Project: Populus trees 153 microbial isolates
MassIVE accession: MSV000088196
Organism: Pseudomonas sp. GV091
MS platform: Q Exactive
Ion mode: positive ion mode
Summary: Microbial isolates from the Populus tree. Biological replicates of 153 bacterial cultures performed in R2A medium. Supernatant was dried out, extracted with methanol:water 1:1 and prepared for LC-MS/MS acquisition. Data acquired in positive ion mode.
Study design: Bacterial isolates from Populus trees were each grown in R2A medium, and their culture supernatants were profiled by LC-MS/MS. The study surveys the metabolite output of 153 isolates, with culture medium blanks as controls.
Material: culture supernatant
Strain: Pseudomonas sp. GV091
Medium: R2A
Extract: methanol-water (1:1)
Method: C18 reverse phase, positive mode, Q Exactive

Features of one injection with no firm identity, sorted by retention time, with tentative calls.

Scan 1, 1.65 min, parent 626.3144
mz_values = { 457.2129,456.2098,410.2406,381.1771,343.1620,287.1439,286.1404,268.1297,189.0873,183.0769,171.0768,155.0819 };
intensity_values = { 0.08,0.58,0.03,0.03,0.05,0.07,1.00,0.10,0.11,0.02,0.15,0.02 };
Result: Ion formula probably C27H44N7O10+. Confidence 0.66.
Peak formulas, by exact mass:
  456.2098 C19H30N5O8+ (loss of C8H14N2O2)
  343.1620 C14H23N4O6+
  189.0873 C7H13N2O4+
  171.0768 C7H11N2O3+

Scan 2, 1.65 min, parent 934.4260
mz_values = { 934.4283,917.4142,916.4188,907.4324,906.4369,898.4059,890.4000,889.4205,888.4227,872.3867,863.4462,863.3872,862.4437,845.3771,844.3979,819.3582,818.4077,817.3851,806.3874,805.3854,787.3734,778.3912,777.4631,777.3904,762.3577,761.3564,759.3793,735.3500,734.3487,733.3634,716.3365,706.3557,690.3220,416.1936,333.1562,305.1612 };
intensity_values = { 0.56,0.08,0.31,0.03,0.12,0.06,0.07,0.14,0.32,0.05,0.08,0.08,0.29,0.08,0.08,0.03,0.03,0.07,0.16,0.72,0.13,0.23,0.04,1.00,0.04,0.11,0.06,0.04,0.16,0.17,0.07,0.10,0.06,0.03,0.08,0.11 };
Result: Precursor loses CH2O2 to 888.4227, C5H7NO3 to 805.3854.

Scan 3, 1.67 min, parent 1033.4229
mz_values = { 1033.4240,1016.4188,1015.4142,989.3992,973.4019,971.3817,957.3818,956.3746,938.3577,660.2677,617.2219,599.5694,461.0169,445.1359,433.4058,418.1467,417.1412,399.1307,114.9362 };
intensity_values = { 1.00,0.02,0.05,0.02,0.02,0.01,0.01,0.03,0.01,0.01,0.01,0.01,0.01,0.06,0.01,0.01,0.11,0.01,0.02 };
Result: Precursor loses H2O to 1015.4142, C2H4O2 to 973.4019.

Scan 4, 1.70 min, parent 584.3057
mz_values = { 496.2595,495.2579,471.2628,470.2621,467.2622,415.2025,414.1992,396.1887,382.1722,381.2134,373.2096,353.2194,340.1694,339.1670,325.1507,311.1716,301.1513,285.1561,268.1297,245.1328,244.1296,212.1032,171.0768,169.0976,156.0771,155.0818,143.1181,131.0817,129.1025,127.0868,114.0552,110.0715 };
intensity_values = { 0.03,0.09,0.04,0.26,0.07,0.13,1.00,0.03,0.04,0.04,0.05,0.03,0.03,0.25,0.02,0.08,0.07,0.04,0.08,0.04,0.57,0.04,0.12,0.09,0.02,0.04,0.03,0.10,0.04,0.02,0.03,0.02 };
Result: Ion formula probably C25H42N7O9+. Confidence 0.67.
Peak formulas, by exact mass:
  470.2621 C21H36N5O7+ (loss of C4H6N2O2)
  467.2622 C21H35N6O6+ (loss of C4H7NO3)
  414.1992 C17H28N5O7+ (loss of C8H14N2O2)
  382.1722 C16H24N5O6+
  339.1670 C15H23N4O5+
  311.1716 C14H23N4O4+
  301.1513 C12H21N4O5+
  244.1296 C10H18N3O4+
  212.1032 C9H14N3O3+
  171.0768 C7H11N2O3+
  169.0976 C8H13N2O2+
  155.0818 C7H11N2O2+
  131.0817 C5H11N2O2+
  129.1025 C6H13N2O+

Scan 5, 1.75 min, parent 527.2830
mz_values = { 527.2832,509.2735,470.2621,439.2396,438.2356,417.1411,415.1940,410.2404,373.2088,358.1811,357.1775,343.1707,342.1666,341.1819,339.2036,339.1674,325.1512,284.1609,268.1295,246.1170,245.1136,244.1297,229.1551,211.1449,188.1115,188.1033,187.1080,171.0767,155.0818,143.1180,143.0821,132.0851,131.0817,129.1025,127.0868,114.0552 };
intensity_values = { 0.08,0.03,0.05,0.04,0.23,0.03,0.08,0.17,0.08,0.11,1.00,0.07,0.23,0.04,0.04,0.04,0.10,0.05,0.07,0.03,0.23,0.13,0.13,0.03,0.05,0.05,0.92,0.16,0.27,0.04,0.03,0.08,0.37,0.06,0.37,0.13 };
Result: Ion C23H39N6O8+, likely [M+H]+ of C23H38N6O8; structure open. A better scan would help confirm this. Confidence 0.87.
Peak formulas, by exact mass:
  527.2832 precursor
  470.2621 C21H36N5O7+ (loss of C2H3NO)
  438.2356 C20H32N5O6+ (loss of C3H7NO2)
  415.1940 C16H27N6O7+ (loss of C7H12O)
  410.2404 C19H32N5O5+ (loss of C4H7NO3)
  373.2088 C16H29N4O6+ (loss of C7H10N2O2)
  357.1775 C15H25N4O6+ (loss of C8H14N2O2)
  342.1666 C15H24N3O6+ (loss of C8H15N3O2)
  339.2036 C16H27N4O4+ (loss of C7H12N2O4)
  325.1512 C14H21N4O5+
  284.1609 C13H22N3O4+
  268.1295 C12H18N3O4+
  245.1136 C10H17N2O5+
  244.1297 C10H18N3O4+
  229.1551 C11H21N2O3+
  188.1033 C7H14N3O3+
  187.1080 C8H15N2O3+
  171.0767 C7H11N2O3+
  155.0818 C7H11N2O2+
  143.1180 C7H15N2O+
  131.0817 C5H11N2O2+
  129.1025 C6H13N2O+
  127.0868 C6H11N2O+
  114.0552 C5H8NO2+

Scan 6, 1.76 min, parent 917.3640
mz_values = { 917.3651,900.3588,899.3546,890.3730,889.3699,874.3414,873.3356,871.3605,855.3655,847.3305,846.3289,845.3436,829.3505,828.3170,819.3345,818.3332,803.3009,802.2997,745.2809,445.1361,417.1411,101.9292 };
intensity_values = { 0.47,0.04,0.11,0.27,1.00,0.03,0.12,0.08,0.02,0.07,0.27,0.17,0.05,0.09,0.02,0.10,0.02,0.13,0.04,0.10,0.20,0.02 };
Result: Precursor loses H2O to 899.3546, CO to 889.3699.

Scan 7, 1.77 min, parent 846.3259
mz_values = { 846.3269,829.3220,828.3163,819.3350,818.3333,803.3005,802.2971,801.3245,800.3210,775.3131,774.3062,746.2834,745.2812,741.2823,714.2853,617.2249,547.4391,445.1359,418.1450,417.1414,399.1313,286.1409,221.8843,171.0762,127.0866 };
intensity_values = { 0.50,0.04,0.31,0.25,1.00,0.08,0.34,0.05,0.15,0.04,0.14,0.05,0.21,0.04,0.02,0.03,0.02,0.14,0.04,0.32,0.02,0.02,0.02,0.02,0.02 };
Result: Precursor loses H2O to 828.3163, CO to 818.3333, CH2O2 to 800.3210.

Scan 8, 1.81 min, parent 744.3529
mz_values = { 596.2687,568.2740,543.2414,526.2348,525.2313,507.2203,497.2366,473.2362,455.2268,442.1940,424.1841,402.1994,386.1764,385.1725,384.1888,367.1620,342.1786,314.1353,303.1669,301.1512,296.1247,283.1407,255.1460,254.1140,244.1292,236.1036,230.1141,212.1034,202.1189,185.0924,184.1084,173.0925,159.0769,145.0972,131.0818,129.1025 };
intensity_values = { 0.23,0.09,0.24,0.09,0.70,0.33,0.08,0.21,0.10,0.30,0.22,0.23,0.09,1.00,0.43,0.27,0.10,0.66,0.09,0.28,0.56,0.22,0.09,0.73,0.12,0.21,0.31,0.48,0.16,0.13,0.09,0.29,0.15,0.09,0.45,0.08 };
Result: Low-mass fragments fit 173.0925 C7H13N2O3+, 159.0769 C6H11N2O3+, 145.0972 C6H13N2O2+, 131.0818 C5H11N2O2+, 129.1025 C6H13N2O+.

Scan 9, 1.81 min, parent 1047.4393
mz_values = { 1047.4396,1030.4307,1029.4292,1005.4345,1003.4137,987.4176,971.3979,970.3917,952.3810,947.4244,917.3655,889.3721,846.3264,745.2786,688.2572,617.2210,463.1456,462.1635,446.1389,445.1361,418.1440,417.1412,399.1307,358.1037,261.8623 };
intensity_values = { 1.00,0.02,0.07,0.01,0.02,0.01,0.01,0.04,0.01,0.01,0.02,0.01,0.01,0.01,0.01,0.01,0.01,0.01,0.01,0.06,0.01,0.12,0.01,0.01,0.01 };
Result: Precursor loses H2O to 1029.4292, C2H4O2 to 987.4176.

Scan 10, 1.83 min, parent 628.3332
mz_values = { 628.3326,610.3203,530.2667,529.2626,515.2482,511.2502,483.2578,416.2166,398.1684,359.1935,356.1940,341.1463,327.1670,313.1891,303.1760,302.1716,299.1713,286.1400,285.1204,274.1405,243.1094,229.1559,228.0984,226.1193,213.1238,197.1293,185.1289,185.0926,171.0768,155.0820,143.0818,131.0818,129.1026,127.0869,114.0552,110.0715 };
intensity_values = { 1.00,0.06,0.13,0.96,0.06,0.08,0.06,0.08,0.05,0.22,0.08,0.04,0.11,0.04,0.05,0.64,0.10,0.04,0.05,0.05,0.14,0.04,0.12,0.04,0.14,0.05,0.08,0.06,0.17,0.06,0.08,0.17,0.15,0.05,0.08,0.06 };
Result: Low-mass fragments fit 171.0768 C7H11N2O3+, 155.0820 C7H11N2O2+, 143.0818 C6H11N2O2+, 131.0818 C5H11N2O2+, 129.1026 C6H13N2O+, 127.0869 C6H11N2O+, 114.0552 C5H8NO2+, 110.0715 C5H8N3+.

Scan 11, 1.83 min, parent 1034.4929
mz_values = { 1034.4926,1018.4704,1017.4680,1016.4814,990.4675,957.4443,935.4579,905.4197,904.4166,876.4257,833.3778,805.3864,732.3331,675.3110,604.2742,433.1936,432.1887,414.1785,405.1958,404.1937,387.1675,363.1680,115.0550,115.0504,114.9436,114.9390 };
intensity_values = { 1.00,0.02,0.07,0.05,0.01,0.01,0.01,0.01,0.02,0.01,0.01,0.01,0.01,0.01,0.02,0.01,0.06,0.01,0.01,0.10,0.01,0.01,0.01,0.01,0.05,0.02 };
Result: Ion C44H68N13O16+, likely [2M+NH4]+ of C22H32N6O8; structure open. This ion alone may not settle the call. Confidence 0.78.
Peak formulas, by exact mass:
  1034.4926 precursor
  1017.4680 C44H65N12O16+ (loss of NH3)
  1016.4814 C44H66N13O15+ (loss of H2O)
  990.4675 C42H64N13O15+ (loss of C2H4O)
  957.4443 C42H61N12O14+ (loss of C2H7NO2)
  935.4579 C40H63N12O14+ (loss of C4H5NO2)
  115.0550 C9H7+
  115.0504 C4H7N2O2+

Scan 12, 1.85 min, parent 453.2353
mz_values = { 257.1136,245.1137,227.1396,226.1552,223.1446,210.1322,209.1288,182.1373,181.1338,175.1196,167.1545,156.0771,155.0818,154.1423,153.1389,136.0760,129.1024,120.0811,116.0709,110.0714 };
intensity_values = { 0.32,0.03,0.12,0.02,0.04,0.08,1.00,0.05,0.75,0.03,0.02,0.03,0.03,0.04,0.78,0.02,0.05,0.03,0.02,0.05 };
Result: Ion C21H33N4O7+, likely [M+H]+ of C21H32N4O7; structure open. Confidence 0.86.
Peak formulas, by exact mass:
  257.1136 C11H17N2O5+ (loss of C10H16N2O2)
  227.1396 C11H19N2O3+
  223.1446 C12H19N2O2+
  209.1288 C11H17N2O2+
  181.1338 C10H17N2O+
  153.1389 C9H17N2+
  129.1024 C6H13N2O+
  110.0714 C5H8N3+

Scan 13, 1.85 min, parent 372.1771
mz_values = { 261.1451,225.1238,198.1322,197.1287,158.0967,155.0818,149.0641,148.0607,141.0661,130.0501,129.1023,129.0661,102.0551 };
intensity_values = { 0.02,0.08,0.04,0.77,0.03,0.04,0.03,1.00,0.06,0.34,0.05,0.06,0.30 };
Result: Ion C16H26N3O7+, likely [M+H]+ of C16H25N3O7; structure open. Class: Polypeptides. Confidence 0.90.
Peak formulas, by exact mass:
  225.1238 C11H17N2O3+ (loss of C5H9NO4)
  197.1287 C10H17N2O2+ (loss of C6H9NO5)
  155.0818 C7H11N2O2+
  148.0607 C5H10NO4+
  141.0661 C6H9N2O2+
  130.0501 C5H8NO3+
  129.1023 C6H13N2O+
  129.0661 C5H9N2O2+
  102.0551 C4H8NO2+
Candidates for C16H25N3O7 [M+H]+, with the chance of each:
  CC(C)CC(NC(=O)C1CCC(=O)N1)C(=O)NC(CCC(=O)O)C(=O)O (in silico): 0.11
  CCC(C)C(NC(=O)C1CCC(=O)N1)C(=O)NC(CCC(=O)O)C(=O)O (in silico): 0.03
  not listed: 0.86

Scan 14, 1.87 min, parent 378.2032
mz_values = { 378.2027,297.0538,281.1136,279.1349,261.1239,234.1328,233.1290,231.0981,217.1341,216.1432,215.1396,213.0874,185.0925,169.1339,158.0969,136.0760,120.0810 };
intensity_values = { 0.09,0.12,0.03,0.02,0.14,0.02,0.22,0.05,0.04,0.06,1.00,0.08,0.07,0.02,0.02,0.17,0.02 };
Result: Likely Tyr-Pro-Val, CC(C)C(NC(=O)C1CCCN1C(=O)C(N)Cc1ccc(O)cc1)C(=O)O or a close isomer (C19H27N3O5, [M+H]+). Class: Carboxylic acids and derivatives. Confidence 0.73.
Peak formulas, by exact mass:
  378.2027 precursor
  261.1239 C14H17N2O3+ (loss of C5H11NO2)
  233.1290 C13H17N2O2+ (loss of C6H11NO3)
  231.0981 C9H15N2O5+ (loss of C10H13N)
  215.1396 C10H19N2O3+ (loss of C9H9NO2)
  213.0874 C9H13N2O4+ (loss of C10H15NO)
  185.0925 C8H13N2O3+ (loss of C11H15NO2)
  136.0760 C8H10NO+
Candidates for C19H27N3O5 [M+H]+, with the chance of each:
  Tyr-Pro-Val, CC(C)C(NC(=O)C1CCCN1C(=O)C(N)Cc1ccc(O)cc1)C(=O)O: 0.73
  not listed: 0.27

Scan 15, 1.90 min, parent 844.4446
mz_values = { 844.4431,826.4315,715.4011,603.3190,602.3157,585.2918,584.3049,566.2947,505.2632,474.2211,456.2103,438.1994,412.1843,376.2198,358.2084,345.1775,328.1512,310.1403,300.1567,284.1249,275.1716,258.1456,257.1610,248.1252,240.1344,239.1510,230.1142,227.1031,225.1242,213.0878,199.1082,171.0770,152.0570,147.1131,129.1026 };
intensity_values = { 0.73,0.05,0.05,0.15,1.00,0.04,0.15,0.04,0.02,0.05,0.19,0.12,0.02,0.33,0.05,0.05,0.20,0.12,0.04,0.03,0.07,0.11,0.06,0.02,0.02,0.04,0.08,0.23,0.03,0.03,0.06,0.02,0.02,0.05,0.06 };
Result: Ion formula probably C36H62N9O14+. Confidence 0.68.
Peak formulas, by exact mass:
  844.4431 precursor
  826.4315 C36H60N9O13+ (loss of H2O)
  585.2918 C29H45O12+
  275.1716 C11H23N4O4+
  257.1610 C11H21N4O3+
  227.1031 C10H15N2O4+
  199.1082 C9H15N2O3+
  147.1131 C6H15N2O2+
  129.1026 C6H13N2O+

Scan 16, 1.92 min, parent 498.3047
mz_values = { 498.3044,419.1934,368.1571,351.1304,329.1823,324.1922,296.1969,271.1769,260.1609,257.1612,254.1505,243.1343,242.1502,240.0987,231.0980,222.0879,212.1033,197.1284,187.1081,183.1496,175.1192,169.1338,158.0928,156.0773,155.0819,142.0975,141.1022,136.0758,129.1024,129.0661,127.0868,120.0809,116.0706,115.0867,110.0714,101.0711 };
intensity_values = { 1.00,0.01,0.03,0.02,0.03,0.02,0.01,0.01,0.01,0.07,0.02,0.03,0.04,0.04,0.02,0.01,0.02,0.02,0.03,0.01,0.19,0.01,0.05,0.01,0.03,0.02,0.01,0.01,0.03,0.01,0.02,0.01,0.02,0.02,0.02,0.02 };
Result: Candidate ion formulas, none certain: C25H41N5NaO4+ (score 0.09, explains 100%). Low-mass fragments fit 169.1338 C9H17N2O+, 158.0928 C6H12N3O2+, 155.0819 C7H11N2O2+, 142.0975 C6H12N3O+, 136.0758 C8H10NO+, 129.1024 C6H13N2O+, 129.0661 C5H9N2O2+, 127.0868 C6H11N2O+, 116.0706 C5H10NO2+, 115.0867 C5H11N2O+, 110.0714 C5H8N3+, 101.0711 C4H9N2O+.
